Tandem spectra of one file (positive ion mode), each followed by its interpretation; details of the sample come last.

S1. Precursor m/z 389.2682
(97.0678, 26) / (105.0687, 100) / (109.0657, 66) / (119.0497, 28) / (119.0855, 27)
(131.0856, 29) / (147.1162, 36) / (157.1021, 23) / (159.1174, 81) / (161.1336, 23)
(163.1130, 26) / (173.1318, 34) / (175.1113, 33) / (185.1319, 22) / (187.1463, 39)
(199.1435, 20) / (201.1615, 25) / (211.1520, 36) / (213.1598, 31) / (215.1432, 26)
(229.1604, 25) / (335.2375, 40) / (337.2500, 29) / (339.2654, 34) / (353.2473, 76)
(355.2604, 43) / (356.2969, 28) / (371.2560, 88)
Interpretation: Precursor loses 2 H2O to 353.2473, 3 H2O to 335.2375. Likely formula C24H36O4 ([M+H]+, ion C24H37O4+). Elutes at 5.5 min.

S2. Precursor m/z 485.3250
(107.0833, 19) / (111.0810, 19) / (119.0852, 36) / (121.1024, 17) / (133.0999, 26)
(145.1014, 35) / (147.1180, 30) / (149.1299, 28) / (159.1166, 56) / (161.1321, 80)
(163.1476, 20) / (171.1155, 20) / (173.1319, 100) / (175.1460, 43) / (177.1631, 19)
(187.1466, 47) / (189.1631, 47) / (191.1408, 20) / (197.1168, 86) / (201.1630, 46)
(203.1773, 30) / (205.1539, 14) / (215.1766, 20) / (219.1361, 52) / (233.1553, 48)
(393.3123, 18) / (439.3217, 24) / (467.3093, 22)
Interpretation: Likely formula C30H44O5 ([M+H]+, ion C30H45O5+). Elutes at 4.9 min.

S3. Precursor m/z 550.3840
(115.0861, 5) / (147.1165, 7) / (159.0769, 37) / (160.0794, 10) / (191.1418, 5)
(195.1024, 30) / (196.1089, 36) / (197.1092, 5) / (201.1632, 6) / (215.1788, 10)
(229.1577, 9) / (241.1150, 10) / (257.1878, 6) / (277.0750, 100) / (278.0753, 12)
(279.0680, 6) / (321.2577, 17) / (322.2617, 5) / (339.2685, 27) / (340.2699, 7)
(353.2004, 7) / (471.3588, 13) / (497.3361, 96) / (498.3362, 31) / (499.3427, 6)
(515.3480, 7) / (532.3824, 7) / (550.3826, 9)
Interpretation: The ion is C30H52N3O6+. Elutes at 5.1 min.

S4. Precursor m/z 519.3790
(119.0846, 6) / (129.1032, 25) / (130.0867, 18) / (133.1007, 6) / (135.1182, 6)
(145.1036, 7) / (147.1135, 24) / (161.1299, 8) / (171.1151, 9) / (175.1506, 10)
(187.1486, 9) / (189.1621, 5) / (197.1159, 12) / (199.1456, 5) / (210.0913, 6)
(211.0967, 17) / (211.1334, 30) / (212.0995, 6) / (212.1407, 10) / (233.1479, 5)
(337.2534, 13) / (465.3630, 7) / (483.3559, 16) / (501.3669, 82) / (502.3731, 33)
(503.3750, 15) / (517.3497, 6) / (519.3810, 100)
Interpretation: Likely formula C30H50N2O5 ([M+H]+, ion C30H51N2O5+). Likely class: Steroids and steroid derivatives. Elutes at 4.7 min.
Structure candidates, most likely first: CC(CCC(=O)NC(CCCCN)C(=O)O)C1CCC2C3CCC4CC(=O)CCC4(C)C3CC(O)C12C as [M+H]+ (in silico) 0.15 | Lys-CA, CC(CCC(=O)NC(CCCCN)C(=O)O)C1CCC2C3C(O)CC4CC(O)CCC4(C)C3CC(O)C12C as [M+H-H2O]+ 0.03 | CC(CCC(=O)NC(CCCCN)C(=O)O)C1CCC2C3C(O)CC4CC(=O)CCC4(C)C3CCC12C as [M+H]+ (in silico) 0.03 | other 0.79

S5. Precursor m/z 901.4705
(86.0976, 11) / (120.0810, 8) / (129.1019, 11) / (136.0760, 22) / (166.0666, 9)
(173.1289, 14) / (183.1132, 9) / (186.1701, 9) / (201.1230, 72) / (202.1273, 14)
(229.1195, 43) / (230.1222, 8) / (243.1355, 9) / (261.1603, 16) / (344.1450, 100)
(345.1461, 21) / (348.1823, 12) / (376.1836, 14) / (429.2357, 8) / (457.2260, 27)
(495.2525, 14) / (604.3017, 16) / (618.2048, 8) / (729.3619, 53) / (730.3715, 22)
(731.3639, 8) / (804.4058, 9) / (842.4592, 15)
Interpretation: Small ions: 173.1289 C8H17N2O2+, 136.0760 C8H10NO+, 129.1019 C6H13N2O+. Elutes at 4.9 min.

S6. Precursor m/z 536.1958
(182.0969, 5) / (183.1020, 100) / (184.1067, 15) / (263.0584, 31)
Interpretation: No annotation. Elutes at 5.1 min.

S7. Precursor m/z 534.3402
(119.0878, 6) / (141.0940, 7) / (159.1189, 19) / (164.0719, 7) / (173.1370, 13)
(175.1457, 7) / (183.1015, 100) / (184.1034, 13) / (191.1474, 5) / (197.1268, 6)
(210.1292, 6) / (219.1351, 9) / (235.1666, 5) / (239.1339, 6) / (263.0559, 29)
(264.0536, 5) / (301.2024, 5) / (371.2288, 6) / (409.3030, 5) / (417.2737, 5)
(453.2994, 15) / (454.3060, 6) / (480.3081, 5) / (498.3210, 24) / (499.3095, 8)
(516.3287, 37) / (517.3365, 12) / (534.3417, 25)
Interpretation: Precursor loses H2O to 516.3287, 2 H2O to 498.3210. Best ion formula, uncertain: C30H48NO7+. This scan alone may not settle the call. Elutes at 5.1 min.

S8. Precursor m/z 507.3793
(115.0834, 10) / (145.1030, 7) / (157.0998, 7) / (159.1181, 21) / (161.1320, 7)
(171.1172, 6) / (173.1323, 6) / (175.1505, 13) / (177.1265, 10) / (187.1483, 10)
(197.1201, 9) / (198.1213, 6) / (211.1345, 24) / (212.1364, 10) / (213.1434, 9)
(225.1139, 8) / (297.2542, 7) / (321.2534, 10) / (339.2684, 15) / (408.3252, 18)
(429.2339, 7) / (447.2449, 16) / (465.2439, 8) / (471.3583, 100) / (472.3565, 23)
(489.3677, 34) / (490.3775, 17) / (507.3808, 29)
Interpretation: Precursor loses 2 H2O to 471.3583. Likely formula C29H50N2O5 ([M+H]+, ion C29H51N2O5+). Likely class: Steroids and steroid derivatives. Elutes at 4.8 min.

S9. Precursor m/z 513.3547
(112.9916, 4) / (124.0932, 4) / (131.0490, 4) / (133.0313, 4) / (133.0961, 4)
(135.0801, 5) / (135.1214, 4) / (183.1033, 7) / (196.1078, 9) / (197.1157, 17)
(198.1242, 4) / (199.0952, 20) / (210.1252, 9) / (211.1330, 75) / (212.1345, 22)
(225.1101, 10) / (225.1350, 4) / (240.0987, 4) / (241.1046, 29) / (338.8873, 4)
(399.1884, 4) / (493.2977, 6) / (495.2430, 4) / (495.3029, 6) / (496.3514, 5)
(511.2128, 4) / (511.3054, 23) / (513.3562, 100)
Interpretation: Best ion formula, uncertain: C30H50NaO5+. Elutes at 5.5 min.

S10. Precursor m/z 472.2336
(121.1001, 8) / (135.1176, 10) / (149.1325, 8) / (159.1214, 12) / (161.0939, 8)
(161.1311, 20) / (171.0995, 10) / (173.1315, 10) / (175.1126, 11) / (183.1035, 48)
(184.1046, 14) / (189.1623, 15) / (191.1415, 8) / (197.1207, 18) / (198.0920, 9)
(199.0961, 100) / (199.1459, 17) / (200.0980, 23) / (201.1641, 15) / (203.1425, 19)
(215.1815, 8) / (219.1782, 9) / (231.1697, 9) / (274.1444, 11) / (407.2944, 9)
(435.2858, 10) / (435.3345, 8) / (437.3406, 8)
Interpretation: Small ions: 149.1325 C11H17+. Elutes at 5.2 min.

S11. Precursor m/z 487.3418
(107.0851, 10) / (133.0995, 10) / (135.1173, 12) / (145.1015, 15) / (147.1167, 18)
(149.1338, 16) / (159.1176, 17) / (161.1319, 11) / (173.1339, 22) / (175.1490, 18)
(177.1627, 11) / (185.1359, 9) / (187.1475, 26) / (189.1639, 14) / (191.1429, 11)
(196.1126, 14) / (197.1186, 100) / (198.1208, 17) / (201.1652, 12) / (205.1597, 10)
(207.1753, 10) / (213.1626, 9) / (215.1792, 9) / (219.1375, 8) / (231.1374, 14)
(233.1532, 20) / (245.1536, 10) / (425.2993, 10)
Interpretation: The ion is C30H47O5+. Elutes at 5.2 min.

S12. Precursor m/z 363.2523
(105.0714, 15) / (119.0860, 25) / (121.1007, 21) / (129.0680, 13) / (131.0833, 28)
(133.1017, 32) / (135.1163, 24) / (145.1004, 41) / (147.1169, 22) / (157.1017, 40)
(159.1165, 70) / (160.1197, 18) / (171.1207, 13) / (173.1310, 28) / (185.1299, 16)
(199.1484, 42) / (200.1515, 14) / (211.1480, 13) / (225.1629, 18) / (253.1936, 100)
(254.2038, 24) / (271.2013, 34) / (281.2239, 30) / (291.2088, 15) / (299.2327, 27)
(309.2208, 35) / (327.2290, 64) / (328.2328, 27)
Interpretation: Precursor loses 3 H2O to 309.2208. Likely formula C22H34O4 ([M+H]+, ion C22H35O4+). Elutes at 4.5 min.

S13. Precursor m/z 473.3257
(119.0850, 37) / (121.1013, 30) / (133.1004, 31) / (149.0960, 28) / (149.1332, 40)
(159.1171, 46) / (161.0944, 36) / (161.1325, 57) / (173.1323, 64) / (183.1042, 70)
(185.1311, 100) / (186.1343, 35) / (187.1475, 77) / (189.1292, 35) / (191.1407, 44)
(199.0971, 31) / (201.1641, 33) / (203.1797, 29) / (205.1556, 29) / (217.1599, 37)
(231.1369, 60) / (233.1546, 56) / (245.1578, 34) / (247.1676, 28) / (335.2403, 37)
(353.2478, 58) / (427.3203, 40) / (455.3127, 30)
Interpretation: Precursor loses CH2O2 to 427.3203. The ion is C29H45O5+. This scan alone may not settle the call. Elutes at 5.2 min.

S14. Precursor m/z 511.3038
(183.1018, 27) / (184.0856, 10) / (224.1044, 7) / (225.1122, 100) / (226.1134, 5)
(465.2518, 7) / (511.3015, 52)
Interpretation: Best ion formula, uncertain: C29H44NaO6+. This scan alone may not settle the call. Elutes at 5.0 min.

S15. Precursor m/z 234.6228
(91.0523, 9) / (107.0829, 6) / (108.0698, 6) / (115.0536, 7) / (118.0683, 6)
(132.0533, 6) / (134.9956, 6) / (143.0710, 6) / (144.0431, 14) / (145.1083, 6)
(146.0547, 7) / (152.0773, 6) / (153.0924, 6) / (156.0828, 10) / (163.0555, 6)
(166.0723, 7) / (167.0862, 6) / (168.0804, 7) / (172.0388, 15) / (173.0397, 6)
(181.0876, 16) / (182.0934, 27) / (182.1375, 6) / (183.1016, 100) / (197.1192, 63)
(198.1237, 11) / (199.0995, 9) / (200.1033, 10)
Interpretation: Unknown. Elutes at 4.6 min.

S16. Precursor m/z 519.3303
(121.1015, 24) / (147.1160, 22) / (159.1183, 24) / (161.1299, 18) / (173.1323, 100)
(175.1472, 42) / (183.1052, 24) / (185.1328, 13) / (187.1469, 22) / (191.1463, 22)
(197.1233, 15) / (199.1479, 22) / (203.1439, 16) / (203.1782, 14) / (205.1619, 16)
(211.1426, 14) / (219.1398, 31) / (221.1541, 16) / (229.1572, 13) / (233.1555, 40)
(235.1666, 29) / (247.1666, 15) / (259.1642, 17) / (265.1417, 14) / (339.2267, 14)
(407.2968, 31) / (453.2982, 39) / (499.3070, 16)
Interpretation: Best ion formula, uncertain: C30H47O7+. This ion alone may not settle the call. Elutes at 5.0 min.

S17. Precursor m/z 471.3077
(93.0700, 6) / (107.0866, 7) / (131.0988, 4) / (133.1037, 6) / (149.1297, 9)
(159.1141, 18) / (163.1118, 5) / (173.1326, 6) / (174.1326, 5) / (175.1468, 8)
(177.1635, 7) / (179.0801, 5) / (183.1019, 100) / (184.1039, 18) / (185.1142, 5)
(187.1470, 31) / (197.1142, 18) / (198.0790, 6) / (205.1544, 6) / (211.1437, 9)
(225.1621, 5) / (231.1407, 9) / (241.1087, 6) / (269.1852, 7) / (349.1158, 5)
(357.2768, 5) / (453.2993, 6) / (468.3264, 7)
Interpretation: Best ion formula, uncertain: C27H44NaO5+. Elutes at 4.6 min.

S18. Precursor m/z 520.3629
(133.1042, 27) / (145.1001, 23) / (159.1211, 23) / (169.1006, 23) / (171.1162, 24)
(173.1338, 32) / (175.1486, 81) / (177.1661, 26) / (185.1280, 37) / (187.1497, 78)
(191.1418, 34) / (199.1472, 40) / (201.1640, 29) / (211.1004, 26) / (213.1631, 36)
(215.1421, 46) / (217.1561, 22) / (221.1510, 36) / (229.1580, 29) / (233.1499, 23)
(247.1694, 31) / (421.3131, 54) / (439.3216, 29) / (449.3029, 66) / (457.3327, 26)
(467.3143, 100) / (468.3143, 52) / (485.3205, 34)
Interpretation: Likely formula C30H46O6 ([M+NH4]+, ion C30H50NO6+). Elutes at 5.0 min.

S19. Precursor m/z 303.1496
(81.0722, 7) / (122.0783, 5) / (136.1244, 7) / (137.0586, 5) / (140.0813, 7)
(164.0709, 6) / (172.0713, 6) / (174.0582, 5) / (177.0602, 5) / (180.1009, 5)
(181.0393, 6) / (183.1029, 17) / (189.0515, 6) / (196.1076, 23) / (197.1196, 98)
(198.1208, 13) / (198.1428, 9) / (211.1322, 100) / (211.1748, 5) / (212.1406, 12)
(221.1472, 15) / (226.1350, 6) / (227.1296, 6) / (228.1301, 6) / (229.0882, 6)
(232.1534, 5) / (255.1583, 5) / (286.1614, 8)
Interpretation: Small ions: 172.0713 C6H10N3O3+, 140.0813 C6H10N3O+. Elutes at 4.4 min.

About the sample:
Sample origin: Mus musculus
Acquired on: impact
Sample: method: C18 RP-UHPLC, Bruker Maxis Impact, positive ESI; material: caecum tissue; extract: methanol-water (1:1); health: healthy
Dataset: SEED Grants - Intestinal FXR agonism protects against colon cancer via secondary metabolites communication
Tags: SEED Grants, Mouse, GNPS, Metabolomics
MassIVE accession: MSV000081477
